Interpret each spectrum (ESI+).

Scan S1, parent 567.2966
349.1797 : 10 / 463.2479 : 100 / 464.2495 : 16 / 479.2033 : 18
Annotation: Ion C24H48NaO13+, likely [M+Na]+ of C24H48O13; structure open. Class: Organooxygen compounds. This ion alone may not settle the call. Retention 4.7 min.
Annotated peaks: m/z 463.2479 C20H40NaO10+

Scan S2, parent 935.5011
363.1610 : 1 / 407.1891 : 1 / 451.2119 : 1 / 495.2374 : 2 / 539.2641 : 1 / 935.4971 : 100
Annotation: Ion formula probably C40H80NaO22+. This ion alone may not settle the call. Retention 5.0 min.
Annotated peaks: m/z 935.4971 C40H80NaO22+ precursor | m/z 539.2641 C22H44NaO13+ | m/z 495.2374 C20H40NaO12+ | m/z 451.2119 C18H36NaO11+ | m/z 407.1891 C18H31O10+ | m/z 363.1610 C14H28NaO9+

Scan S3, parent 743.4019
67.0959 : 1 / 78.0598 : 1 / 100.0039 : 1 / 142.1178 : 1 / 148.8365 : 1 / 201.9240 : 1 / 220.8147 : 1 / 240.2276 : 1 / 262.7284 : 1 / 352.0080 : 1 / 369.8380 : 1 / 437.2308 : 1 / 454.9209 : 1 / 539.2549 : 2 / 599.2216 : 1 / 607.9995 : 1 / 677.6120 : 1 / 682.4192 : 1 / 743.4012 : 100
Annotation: The ion is C32H64NaO17+. This ion alone may not settle the call. Retention 5.1 min.

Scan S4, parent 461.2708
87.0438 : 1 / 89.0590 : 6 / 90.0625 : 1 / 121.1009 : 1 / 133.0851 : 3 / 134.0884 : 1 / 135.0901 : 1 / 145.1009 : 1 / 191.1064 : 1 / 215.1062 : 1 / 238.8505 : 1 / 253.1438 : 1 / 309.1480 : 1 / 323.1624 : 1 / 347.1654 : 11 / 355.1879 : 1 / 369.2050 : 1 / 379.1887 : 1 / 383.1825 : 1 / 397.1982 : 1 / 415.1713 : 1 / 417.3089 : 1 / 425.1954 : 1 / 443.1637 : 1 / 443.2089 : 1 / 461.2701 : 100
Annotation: Ion C21H42NaO9+, likely [M+Na]+ of C21H42O9; structure open. This ion alone may not settle the call. Retention 5.9 min.
Annotated peaks: m/z 461.2701 C21H42NaO9+ precursor | m/z 347.1654 C14H28NaO8+ | m/z 215.1062 C14H15O2+ | m/z 145.1009 C11H13+ | m/z 133.0851 C6H13O3+ | m/z 121.1009 C9H13+ | m/z 89.0590 C4H9O2+ | m/z 87.0438 C4H7O2+

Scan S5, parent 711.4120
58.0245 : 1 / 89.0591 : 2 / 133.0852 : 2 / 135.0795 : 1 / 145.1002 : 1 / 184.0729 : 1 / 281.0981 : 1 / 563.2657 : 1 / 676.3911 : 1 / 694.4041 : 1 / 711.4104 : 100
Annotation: Low-mass fragments fit 145.1002 C11H13+, 135.0795 C9H11O+, 133.0852 C6H13O3+, 89.0591 C4H9O2+. Commonly read as 133.0852 (polyethylene glycol unit), 89.0591 (polyethylene glycol unit), though other structures fit. Formula: undetermined. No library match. Retention 5.9 min.

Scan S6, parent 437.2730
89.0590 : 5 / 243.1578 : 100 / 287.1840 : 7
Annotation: Tentative formulas, best first: C21H41O9+ 0.89. The first would be C21H40O9 as [M+H]+. Under C21H41O9+: main product ions: 287.1840 C15H27O5+, 243.1578 C13H23O4+, 89.0590 C4H9O2+. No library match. Retention 6.8 min.

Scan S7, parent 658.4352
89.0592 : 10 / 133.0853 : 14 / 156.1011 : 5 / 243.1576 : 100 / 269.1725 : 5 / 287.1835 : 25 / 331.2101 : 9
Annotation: Ion formula probably C31H64NO13+. This ion alone may not settle the call. Retention 7.0 min.
Annotated peaks: m/z 331.2101 C17H31O6+ | m/z 287.1835 C15H27O5+ | m/z 269.1725 C15H25O4+ | m/z 243.1576 C13H23O4+ | m/z 156.1011 C8H14NO2+ | m/z 133.0853 C6H13O3+ | m/z 89.0592 C4H9O2+

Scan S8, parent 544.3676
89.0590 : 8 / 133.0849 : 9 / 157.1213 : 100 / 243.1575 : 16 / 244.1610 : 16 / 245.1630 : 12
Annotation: Likely CCCCCCC(=O)OCCOCCOCCOCCOCCOCCOCCOCCOCCO (C25H50O11, [M+NH4]+). Class: Fatty Acyls. Retention 7.6 min.
Possible structures for C25H50O11 [M+NH4]+ (probability): CCCCCCC(=O)OCCOCCOCCOCCOCCOCCOCCOCCOCCO, p=0.74 | not listed, p=0.26
Annotated peaks: m/z 243.1575 C13H23O4+ | m/z 157.1213 C9H17O2+ | m/z 133.0849 C6H13O3+ | m/z 89.0590 C4H9O2+

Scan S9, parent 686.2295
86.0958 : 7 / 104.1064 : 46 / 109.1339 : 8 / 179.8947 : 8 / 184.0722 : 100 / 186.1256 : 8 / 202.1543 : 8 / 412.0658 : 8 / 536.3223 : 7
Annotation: Low-mass fragments fit 104.1064 C5H14NO+, 86.0958 C5H12N+. Commonly read as 104.1064 (choline), though other structures fit. Formula: undetermined. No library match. Retention 8.0 min.

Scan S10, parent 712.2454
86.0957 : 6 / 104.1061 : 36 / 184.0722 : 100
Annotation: Low-mass fragments fit 104.1061 C5H14NO+, 86.0957 C5H12N+. Commonly read as 104.1061 (choline), though other structures fit. Formula: undetermined. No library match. Retention 8.4 min.

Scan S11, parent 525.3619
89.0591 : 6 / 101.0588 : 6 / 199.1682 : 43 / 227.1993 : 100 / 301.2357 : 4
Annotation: Ion C26H53O10+, likely [M+H]+ of C26H52O10; structure open. A better scan would help confirm this. Retention 9.1 min.
Possible structures for C26H52O10 [M+H]+ (probability): CCCCCCCCCC(=O)OCCOCCOCCOCCOCCOCCOCCOCCO, p=0.35 | not listed, p=0.65
Annotated peaks: m/z 301.2357 C17H33O4+ | m/z 227.1993 C14H27O2+ | m/z 199.1682 C12H23O2+ | m/z 101.0588 C5H9O2+ | m/z 89.0591 C4H9O2+

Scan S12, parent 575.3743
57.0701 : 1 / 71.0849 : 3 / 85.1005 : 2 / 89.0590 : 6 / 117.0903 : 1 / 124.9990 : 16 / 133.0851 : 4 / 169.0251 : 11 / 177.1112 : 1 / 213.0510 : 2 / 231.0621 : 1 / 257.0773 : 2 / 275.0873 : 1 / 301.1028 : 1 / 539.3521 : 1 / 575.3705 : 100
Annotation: Ion formula probably C28H56NaO10+. This ion alone may not settle the call. Retention 9.6 min.
Annotated peaks: m/z 575.3705 C28H56NaO10+ precursor | m/z 177.1112 C8H17O4+ | m/z 133.0851 C6H13O3+ | m/z 117.0903 C6H13O2+ | m/z 89.0590 C4H9O2+ | m/z 85.1005 C6H13+ | m/z 71.0849 C5H11+ | m/z 57.0701 C4H9+

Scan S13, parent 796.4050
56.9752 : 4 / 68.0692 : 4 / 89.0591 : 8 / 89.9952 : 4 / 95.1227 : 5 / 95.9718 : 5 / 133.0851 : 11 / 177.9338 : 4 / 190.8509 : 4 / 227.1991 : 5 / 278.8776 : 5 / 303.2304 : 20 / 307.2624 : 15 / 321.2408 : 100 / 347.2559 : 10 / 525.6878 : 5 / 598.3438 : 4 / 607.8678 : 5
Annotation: Low-mass fragments fit 133.0851 C6H13O3+, 89.0591 C4H9O2+. Formula: undetermined. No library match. Retention 10.2 min.

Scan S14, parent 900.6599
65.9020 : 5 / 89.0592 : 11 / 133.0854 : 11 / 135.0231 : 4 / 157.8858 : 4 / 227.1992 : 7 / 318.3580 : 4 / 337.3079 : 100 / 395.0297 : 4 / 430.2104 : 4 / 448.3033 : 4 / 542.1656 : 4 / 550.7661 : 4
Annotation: Ion C46H94NO15+, likely [M+NH4]+ of C46H90O15; structure open. A better scan would help confirm this. Retention 11.2 min.
Possible structures for C46H90O15 [M+NH4]+ (probability): CCCCCCCCCCCC(=O)OCCOCCOCCOCCOCCOCCOCCOCCOCCOCCOCCOCCOC(=O)CCCCCCCCC, p=0.39 | CCCCCCCCCCCCCC(=O)OCCOCCOCCOCCOCCOCCOCCOCCOCCOCCOCCOCCOC(=O)CCCCCCC (in silico), p=0.06 | not listed, p=0.55
Annotated peaks: m/z 448.3033 C26H42NO5+ | m/z 337.3079 C22H41O2+ | m/z 227.1992 C14H27O2+ | m/z 133.0854 C6H13O3+ | m/z 89.0592 C4H9O2+

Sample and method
Source given for the study: environmental samples
MS platform: LTQ Orbitrap Elite
Material: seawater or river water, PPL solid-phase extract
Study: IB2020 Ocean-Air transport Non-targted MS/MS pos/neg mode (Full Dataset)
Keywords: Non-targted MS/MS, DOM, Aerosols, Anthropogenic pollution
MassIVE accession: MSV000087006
